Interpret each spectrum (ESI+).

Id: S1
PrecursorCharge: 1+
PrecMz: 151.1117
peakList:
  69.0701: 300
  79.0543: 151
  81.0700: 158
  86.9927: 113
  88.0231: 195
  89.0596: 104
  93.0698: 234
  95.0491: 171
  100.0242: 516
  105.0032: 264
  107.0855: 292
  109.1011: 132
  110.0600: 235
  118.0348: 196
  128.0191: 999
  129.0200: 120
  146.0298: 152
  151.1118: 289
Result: Ion formula C10H15O+; adduct and structure open. Much of the strong signal is not assigned to this ion. tR 262 s.

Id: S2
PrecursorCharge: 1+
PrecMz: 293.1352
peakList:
  71.0494: 43  # C4H7O+
  79.0544: 40  # C6H7+
  81.0700: 111  # C6H9+
  93.0698: 83  # C7H9+
  95.0854: 99  # C7H11+
  107.0855: 98  # C8H11+
  109.1011: 54  # C8H13+
  133.1011: 43
  151.1117: 208  # C10H15O+
  173.0937: 46  # C10H14NaO+
  211.1328: 127  # C12H19O3+ (C2H3NaO2 lost)
  223.1164: 51
  232.1227: 50
  233.1148: 980  # C12H18NaO3+ (C2H4O2 lost)
  234.1181: 48
  241.1279: 54
  250.1330: 41
  293.1358: 999  # C14H22NaO5+ (precursor)
Result: Ion formula probably C14H22NaO5+. tR 261 s.

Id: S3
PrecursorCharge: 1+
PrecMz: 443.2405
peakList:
  73.0286: 273  # C3H5O2+
  81.0700: 111  # C6H9+
  87.0441: 69  # C4H7O2+
  89.0597: 677
  95.0855: 104  # C7H11+
  107.0855: 84  # C8H11+
  109.1012: 121  # C8H13+
  121.1012: 73  # C9H13+
  133.0859: 331
  135.1166: 72  # C10H15+
  142.9385: 587
  143.1066: 999  # C8H15O2+
  144.1099: 121
  177.1123: 89
  353.2495: 96
  371.2580: 143
  372.2620: 90
  443.2396: 620  # C24H36NaO6+ (precursor)
Result: Ion formula probably C24H36NaO6+. tR 262 s.

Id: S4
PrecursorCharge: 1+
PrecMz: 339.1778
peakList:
  57.0703: 26  # C4H9+
  67.0545: 22  # C5H7+
  81.0701: 30  # C6H9+
  86.0963: 20
  95.0856: 32  # C7H11+
  107.0853: 25  # C8H11+
  109.1011: 22  # C8H13+
  121.1014: 22  # C9H13+
  197.1535: 24  # C12H21O2+
  219.1358: 25  # C12H20NaO2+
  221.1158: 33
  279.1562: 306  # C14H24NaO4+ (C2H4O2 lost)
  279.1912: 25
  280.1597: 24
  281.1355: 48  # C13H22NaO5+ (C3H6O lost)
  314.1394: 23
  321.1666: 44  # C16H26NaO5+ (H2O lost)
  339.1780: 999  # C16H28NaO6+ (precursor)
Result: Ion formula probably C16H28NaO6+. tR 260 s.

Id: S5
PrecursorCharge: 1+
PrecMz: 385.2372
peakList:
  69.0701: 169  # C5H9+
  81.0700: 123  # C6H9+
  87.0441: 96  # C4H7O2+
  89.0597: 999
  93.0698: 101  # C7H9+
  95.0855: 162  # C7H11+
  105.0698: 95  # C8H9+
  107.0856: 122  # C8H11+
  109.0644: 115  # C7H9O+
  119.0852: 112  # C9H11+
  121.1009: 103  # C9H13+
  133.0858: 819
  137.0596: 570  # C8H9O2+
  232.9277: 221
  239.1485: 160
  250.9383: 115
  349.2170: 101  # C24H29O2+ (2 H2O lost)
  367.2267: 136  # C24H31O3+ (H2O lost)
Result: Likely formula C24H32O4 ([M+H]+, ion C24H33O4+). tR 261 s.
Candidates for C24H32O4 [M+H]+, with the chance of each: 0.15 Resibufogenin, CC12CCC(O)CC1CCC1C2CCC2(C)C(c3ccc(=O)oc3)CC3OC312 | 0.03 COc1cc(CCC(=O)CC(O)CCCCCCc2ccccc2)ccc1O | 0.82 none of these

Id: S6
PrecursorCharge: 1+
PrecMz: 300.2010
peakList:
  81.0700: 169  # C6H9+
  84.0808: 114
  85.0284: 87  # C4H5O2+
  89.0597: 999  # C4H9O2+
  93.0698: 90  # C7H9+
  95.0855: 137  # C7H11+
  105.0699: 103  # C8H9+
  107.0854: 118  # C8H11+
  109.1011: 80  # C8H13+
  121.1010: 83  # C9H13+
  123.0804: 178  # C8H11O+
  123.1167: 129  # C9H15+
  133.0858: 584
  177.1122: 168
  179.1429: 104
  180.1018: 285
  183.1015: 90  # C10H15O3+
  283.1744: 335  # C12H27O7+ (NH3 lost)
Result: Ion formula probably C12H30NO7+. A better scan would help confirm this. tR 260 s.
Candidates for C12H26O7 [M+NH4]+, with the chance of each: 0.25 Hexaethylene glycol, OCCOCCOCCOCCOCCOCCO | 0.03 COC(COCCOCCOCC(OC)OC)OC | 0.72 none of these

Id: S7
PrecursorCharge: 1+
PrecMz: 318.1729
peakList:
  67.0544: 290  # C5H7+
  69.0702: 427  # C5H9+
  81.0700: 981  # C6H9+
  88.0395: 318  # C3H6NO2+
  93.0697: 243  # C7H9+
  95.0855: 999  # C7H11+
  109.1014: 372  # C8H13+
  119.0856: 308  # C9H11+
  121.1011: 340  # C9H13+
  122.0271: 605  # C3H8NO2S+
  135.1166: 297  # C10H15+
  137.1322: 595  # C10H17+
  161.1326: 730  # C12H17+
  169.1046: 524  # C10H17S+
  179.1437: 369  # C12H19O+
  212.2007: 693  # C13H26NO+
  229.1260: 454  # C12H21O2S+ (C3H7NO2 lost)
  300.2887: 242
Result: Likely formula C15H27NO4S ([M+H]+, ion C15H28NO4S+). Likely class: Carboxylic acids and derivatives. tR 261 s.
Candidates for C15H27NO4S [M+H]+, with the chance of each: 0.05 CCCCCCC=CCC(CC(=O)O)SCC(N)C(=O)O (in silico) | 0.05 CCCCCCCC1CC(SCC(N)C(=O)O)CC(=O)O1 (in silico) | 0.90 none of these

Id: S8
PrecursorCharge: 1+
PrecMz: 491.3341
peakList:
  58.0417: 82
  73.0286: 296  # C3H5O2+
  73.0649: 88  # C4H9O+
  80.0544: 145
  87.0440: 179  # C4H7O2+
  89.0597: 999
  102.0674: 152
  124.0806: 74
  133.0858: 533
  137.0630: 112
  152.0593: 68
  166.0898: 76
  174.0724: 92
  177.1120: 224
  188.1026: 61
  196.0856: 70
  283.1744: 69
  491.3340: 435  # C27H48NaO6+ (precursor)
Result: Likely formula C27H48O6 ([M+Na]+, ion C27H48NaO6+). tR 261 s.

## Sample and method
Species: Homo sapiens
Acquired on: Q Exactive
Study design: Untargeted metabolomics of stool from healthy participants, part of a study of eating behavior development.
Extract: ethanol-water (9:1)
Material: stool
Method: C18 RP-UHPLC, Q Exactive, positive mode
Clinical group: healthy
Study: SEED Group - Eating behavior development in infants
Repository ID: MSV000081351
